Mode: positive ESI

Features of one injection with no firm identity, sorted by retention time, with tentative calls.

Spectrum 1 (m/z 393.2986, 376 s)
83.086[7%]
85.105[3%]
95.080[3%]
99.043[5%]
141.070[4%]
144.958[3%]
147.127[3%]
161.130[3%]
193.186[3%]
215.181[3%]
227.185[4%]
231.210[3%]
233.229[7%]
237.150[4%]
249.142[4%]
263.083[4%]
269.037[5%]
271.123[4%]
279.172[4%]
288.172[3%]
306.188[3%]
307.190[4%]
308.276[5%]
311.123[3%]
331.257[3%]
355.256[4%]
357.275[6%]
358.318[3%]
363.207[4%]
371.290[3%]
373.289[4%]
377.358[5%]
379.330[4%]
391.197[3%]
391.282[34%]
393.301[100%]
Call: Best ion formula, uncertain: C24H41O4+. This scan alone may not settle the call.

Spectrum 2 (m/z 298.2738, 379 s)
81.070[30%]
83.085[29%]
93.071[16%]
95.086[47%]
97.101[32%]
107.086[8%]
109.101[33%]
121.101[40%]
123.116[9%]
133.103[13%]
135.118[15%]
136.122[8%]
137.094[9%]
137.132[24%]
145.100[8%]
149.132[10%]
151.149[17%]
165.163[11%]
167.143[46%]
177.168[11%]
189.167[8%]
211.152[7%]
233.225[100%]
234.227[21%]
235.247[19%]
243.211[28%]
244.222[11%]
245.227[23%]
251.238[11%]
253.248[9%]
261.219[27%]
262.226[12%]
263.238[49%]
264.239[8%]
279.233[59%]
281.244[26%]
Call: Composition C18H36NO2+; not identified further. Confidence 0.98.
Fragment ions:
  263.238 C18H31O+ (loss of H2O + NH3)
  167.143 C11H19O+ (loss of C7H17NO)
  165.163 C12H21+ (loss of C6H15NO2)
  151.149 C11H19+ (loss of C7H17NO2)
  149.132 C11H17+ (loss of C7H19NO2)
  137.132 C10H17+ (loss of C8H19NO2)
  123.116 C9H15+ (loss of C9H21NO2)
  121.101 C9H13+ (loss of C9H23NO2)
  109.101 C8H13+ (loss of C10H23NO2)
  107.086 C8H11+ (loss of C10H25NO2)
  97.101 C7H13+
  95.086 C7H11+
  93.071 C7H9+
  83.085 C6H11+
  81.070 C6H9+

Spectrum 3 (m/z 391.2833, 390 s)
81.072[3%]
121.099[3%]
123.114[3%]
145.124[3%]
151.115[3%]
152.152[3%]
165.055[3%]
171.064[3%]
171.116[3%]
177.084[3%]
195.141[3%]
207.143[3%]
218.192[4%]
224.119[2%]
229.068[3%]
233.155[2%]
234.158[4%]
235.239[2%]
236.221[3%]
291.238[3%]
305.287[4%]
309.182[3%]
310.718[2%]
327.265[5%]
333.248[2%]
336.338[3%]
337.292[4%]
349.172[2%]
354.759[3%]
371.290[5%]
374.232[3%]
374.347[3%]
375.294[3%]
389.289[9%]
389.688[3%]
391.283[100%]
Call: Best ion formula, uncertain: C24H39O4+. This scan alone may not settle the call.

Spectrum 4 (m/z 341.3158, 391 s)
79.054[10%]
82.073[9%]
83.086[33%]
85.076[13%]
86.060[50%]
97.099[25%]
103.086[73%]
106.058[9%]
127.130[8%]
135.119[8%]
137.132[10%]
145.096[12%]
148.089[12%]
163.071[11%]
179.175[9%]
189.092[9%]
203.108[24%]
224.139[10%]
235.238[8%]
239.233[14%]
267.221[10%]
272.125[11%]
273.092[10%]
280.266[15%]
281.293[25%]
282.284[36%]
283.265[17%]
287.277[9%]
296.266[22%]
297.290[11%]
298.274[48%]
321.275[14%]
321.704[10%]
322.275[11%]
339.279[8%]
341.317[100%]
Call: Best ion formula, uncertain: C20H41N2O2+. This scan alone may not settle the call.

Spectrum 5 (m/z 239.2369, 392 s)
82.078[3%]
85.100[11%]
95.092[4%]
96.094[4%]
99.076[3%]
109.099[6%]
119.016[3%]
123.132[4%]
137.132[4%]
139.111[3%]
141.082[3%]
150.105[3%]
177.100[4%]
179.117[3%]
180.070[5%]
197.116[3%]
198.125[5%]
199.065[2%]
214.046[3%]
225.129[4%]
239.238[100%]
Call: Likely formula C16H30O ([M+H]+, ion C16H31O+).

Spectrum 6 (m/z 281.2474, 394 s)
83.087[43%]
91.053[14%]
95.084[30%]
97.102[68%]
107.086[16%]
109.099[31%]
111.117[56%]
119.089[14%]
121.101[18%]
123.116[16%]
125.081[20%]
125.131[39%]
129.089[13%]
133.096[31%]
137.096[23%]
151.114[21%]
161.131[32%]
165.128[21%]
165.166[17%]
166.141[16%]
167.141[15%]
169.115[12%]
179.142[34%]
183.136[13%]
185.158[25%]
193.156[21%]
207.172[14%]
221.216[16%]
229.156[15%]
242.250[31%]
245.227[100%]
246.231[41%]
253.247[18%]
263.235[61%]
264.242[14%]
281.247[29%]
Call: Composition C18H33O2+; not identified further. This scan alone may not settle the call.

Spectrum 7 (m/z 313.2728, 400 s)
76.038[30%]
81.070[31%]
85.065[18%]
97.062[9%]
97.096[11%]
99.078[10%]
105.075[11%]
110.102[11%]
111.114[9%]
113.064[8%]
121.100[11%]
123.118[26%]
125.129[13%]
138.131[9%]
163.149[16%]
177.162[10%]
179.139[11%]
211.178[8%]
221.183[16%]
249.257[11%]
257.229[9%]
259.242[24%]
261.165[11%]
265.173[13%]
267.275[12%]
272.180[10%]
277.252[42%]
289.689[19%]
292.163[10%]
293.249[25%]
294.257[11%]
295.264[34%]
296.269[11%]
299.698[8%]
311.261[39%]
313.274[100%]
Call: Best ion formula, uncertain: C19H37O3+.

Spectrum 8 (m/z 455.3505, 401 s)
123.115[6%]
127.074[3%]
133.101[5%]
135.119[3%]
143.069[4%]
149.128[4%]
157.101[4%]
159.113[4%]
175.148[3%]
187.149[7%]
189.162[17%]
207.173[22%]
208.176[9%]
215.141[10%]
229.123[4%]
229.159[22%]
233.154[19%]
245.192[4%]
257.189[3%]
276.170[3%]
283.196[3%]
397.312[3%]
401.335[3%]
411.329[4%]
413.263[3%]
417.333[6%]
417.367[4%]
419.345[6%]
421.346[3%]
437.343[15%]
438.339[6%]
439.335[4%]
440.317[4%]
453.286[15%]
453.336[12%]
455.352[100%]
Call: Best ion formula, uncertain: C30H47O3+.

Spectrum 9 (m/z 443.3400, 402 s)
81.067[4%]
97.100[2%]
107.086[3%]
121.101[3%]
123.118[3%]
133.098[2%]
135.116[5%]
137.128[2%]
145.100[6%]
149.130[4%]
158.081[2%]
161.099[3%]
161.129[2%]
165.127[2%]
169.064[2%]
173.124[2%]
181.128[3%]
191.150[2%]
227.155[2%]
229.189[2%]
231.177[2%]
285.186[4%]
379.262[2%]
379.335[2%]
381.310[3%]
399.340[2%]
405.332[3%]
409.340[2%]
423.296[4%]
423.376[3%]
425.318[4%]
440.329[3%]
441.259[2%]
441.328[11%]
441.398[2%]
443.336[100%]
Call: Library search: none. No confident formula. Small ions: 165.127 C11H17O+, 158.081 C7H12NO3+, 135.116 C10H15+, 121.101 C9H13+, 97.100 C7H13+.

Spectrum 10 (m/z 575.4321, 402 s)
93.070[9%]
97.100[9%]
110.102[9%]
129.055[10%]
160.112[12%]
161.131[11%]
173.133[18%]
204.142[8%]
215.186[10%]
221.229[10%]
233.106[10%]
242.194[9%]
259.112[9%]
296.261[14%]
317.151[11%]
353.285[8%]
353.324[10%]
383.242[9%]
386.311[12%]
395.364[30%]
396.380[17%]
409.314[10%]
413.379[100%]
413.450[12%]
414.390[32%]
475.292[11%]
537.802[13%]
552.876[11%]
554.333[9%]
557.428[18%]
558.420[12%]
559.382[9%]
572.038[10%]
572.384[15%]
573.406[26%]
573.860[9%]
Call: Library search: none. No confident formula. Neutral losses: C6H10O5 to 413.379. Small ions: 160.112 C11H14N+, 129.055 C6H9O3+, 97.100 C7H13+, 93.070 C7H9+.

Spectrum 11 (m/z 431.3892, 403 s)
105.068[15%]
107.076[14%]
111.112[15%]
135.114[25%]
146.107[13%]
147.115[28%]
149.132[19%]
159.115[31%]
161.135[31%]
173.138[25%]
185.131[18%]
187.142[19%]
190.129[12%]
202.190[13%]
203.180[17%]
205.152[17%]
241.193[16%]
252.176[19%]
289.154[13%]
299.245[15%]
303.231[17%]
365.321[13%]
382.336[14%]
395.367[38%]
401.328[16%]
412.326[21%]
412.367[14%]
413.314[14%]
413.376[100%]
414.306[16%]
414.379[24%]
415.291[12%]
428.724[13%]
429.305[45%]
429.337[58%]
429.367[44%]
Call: Composition C29H51O2+; not identified further.

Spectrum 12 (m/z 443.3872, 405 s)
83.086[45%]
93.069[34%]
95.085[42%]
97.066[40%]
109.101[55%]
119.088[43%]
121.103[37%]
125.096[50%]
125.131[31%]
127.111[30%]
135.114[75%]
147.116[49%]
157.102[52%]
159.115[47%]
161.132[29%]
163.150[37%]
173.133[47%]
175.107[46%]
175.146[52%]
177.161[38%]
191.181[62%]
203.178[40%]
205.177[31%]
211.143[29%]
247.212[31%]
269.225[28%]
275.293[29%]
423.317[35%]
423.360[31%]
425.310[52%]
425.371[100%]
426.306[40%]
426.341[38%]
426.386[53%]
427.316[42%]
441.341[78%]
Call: Composition C30H51O2+; not identified further.

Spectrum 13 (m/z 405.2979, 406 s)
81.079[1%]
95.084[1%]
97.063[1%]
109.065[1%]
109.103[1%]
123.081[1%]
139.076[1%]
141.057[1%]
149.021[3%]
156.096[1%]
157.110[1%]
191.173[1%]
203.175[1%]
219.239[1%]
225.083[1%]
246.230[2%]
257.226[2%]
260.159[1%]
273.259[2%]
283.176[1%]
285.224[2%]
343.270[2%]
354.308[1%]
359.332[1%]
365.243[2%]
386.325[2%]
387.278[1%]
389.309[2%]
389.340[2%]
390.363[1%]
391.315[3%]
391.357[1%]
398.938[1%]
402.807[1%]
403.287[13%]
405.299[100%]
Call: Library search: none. No confident formula. Small ions: 139.076 C8H11O2+, 123.081 C8H11O+, 109.065 C7H9O+.

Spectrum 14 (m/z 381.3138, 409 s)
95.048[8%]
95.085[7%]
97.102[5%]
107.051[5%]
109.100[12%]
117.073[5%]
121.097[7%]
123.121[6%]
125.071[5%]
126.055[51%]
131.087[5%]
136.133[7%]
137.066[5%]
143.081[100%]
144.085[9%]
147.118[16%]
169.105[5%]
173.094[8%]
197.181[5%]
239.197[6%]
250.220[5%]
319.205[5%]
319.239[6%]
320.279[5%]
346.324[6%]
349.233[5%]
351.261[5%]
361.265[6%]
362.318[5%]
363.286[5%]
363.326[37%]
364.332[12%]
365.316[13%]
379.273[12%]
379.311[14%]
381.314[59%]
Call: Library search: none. No confident formula. Small ions: 143.081 C6H11N2O2+, 126.055 C6H8NO2+, 125.071 C6H9N2O+, 121.097 C4H13N2O2+, 95.085 C7H11+.

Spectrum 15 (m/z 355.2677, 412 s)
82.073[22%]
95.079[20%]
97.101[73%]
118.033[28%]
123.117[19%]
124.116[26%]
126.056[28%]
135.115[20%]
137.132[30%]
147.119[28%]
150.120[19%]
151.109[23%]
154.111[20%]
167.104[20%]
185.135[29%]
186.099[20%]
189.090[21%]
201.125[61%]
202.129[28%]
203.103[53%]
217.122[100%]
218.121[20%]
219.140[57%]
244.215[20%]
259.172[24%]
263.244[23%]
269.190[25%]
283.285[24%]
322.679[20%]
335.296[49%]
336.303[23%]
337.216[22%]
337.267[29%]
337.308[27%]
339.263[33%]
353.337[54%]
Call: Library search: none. No confident formula. Small ions: 137.132 C10H17+, 123.117 C9H15+, 97.101 C7H13+.

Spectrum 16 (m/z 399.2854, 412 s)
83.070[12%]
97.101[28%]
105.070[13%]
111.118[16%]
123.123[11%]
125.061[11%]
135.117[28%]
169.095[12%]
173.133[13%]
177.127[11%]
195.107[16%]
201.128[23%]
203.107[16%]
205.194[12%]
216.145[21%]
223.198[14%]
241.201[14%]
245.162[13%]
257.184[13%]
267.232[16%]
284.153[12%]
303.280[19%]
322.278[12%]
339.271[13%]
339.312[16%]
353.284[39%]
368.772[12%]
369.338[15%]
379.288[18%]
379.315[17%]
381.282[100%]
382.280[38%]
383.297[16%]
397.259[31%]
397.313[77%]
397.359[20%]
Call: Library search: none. No confident formula. Small ions: 105.070 C8H9+, 97.101 C7H13+.
